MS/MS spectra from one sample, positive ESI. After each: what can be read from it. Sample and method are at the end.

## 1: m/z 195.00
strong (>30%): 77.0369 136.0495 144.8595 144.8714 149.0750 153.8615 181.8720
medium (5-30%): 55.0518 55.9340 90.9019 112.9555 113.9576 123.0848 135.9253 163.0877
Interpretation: Reads as inorganic or metal-containing ion. A better scan would help confirm this. Estimated probability 0.78. Elutes at 1175 s.

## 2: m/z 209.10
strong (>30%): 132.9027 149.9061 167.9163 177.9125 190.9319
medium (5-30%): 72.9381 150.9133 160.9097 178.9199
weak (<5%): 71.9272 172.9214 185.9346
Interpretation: Reads as inorganic or metal-containing ion. Estimated probability 0.80. Elutes at 1175 s.

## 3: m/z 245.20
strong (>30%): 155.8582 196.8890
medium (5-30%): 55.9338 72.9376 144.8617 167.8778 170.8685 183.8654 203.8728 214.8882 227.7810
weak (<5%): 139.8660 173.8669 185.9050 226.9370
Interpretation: Reads as inorganic or metal-containing ion. A better scan would help confirm this. Estimated probability 0.78. Elutes at 1175 s.

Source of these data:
Source: Mus musculus
Acquired on: ABI Sciex 5600 TripleTOF
This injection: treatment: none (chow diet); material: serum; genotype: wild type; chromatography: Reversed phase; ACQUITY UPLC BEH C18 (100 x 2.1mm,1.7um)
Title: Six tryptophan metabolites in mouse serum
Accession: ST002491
